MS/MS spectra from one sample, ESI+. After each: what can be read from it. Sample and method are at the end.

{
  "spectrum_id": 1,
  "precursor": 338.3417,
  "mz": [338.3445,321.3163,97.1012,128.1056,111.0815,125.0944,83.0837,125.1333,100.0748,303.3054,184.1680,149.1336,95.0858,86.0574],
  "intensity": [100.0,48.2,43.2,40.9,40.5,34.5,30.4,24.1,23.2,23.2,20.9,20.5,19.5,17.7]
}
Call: Mass differences fit H2O + NH3 to 303.3054. Candidate ion formulas, none certain: C22H44NO+ (58% of fragment height). Top candidate: [M+H]+ of C22H43NO. Assuming C22H44NO+: peaks explained: 321.3163 C22H41O+, 303.3054 C22H39+, 184.1680 C11H22NO+, 128.1056 C7H14NO+, 125.0944 C8H13O+, 100.0748 C5H10NO+, 97.1012 C7H13+, 95.0858 C7H11+. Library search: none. RT 7.8 min.

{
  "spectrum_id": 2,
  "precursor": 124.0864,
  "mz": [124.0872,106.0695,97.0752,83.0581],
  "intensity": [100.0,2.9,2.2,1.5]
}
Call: Tentative composition C6H10N3+. RT 7.9 min.

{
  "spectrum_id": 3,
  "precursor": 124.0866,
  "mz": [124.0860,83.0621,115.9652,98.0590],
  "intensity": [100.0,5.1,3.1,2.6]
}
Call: Tentative composition C6H10N3+. RT 7.9 min.

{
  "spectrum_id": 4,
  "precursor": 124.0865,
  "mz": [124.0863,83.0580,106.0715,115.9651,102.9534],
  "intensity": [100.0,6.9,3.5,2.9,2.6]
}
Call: Tentative composition C6H10N3+. RT 7.9 min.

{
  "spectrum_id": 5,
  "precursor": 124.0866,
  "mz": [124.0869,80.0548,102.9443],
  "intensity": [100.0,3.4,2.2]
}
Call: Composition C6H10N3+; not identified further. A better scan would help confirm this. RT 8.0 min.

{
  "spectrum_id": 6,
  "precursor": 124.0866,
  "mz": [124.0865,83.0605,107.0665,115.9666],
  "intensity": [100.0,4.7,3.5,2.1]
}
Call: Composition C6H10N3+; not identified further. RT 8.1 min.

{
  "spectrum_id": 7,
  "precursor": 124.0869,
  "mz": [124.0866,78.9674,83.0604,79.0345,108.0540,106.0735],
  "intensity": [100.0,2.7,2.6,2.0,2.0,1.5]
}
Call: Composition C6H10N3+; not identified further. RT 8.1 min.

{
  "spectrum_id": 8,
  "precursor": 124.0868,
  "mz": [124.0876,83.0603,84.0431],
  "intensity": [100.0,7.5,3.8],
  "ion": ["C6H10N3+ precursor","C4H7N2+ (loss of C2H3N)",""]
}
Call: Composition C6H10N3+; not identified further. A better scan would help confirm this. RT 8.3 min.

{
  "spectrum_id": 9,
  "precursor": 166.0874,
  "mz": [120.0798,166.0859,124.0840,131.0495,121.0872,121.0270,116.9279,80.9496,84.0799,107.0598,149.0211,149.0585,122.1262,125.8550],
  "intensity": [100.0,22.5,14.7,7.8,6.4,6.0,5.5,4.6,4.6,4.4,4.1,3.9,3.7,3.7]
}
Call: Candidate ion formulas, none certain: C9H12NO2+ (57% of fragment height). Top candidate: [M+H]+ of C9H11NO2. Assuming C9H12NO2+: main product ions: 131.0495 C9H7O+, 121.0270 C7H5O2+, 84.0799 C5H10N+. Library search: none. RT 8.5 min.

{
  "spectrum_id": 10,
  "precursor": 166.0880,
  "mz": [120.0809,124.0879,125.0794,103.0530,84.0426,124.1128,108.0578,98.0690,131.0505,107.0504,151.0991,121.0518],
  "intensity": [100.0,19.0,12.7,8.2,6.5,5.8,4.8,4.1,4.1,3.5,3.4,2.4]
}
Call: No formula scored well. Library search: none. RT 8.5 min.

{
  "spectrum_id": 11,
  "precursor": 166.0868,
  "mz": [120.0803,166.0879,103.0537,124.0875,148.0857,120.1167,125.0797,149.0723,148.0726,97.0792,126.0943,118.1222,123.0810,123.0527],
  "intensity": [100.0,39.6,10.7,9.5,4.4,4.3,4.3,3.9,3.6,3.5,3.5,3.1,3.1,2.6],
  "ion": ["","","C8H7+ (loss of CH5NO2)","","","","","","","","","","",""]
}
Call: [M+H]+ of C9H11NO2; best candidate, uncertain: Phenylalanine, NC(Cc1ccccc1)C(=O)O. A better scan would help confirm this. RT 9.1 min.
Ranked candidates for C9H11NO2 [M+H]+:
  Phenylalanine, NC(Cc1ccccc1)C(=O)O: 56%
  other: 44%

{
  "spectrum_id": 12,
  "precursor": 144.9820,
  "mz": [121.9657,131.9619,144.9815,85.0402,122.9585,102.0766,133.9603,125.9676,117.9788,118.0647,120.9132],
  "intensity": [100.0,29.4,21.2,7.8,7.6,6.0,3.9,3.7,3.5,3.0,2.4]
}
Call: Likely inorganic or metal-containing ion. RT 9.3 min.

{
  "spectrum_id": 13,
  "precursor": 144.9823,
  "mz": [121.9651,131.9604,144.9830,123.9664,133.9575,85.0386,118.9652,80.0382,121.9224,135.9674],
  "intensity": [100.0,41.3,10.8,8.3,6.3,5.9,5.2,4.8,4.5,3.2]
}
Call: Likely inorganic or metal-containing ion. RT 9.3 min.

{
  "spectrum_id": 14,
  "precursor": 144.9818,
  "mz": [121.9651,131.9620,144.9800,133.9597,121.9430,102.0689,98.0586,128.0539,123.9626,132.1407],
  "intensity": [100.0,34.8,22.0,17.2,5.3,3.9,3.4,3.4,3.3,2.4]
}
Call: Likely inorganic or metal-containing ion. RT 9.3 min.

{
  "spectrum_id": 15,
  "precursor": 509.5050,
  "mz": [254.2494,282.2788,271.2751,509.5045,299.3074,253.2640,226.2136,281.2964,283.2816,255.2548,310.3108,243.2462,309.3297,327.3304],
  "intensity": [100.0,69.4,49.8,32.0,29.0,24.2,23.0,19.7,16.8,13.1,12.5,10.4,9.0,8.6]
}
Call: Tentative composition C32H65N2O2+. A better scan would help confirm this. RT 9.3 min.

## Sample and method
Species named by the depositors: Homo sapiens
Mass spectrometer: maXis
Run details: medium: brain heart infusion broth; material: culture supernatant; strain: Lactobacillus crispatus JV-V01; setting: aerobic; extract: SPE, 100% methanol elution; method: C18 reverse phase, positive ESI, maXis Impact HD
Title: HMP cultures full set
Keywords: bacteria, cultures, gut
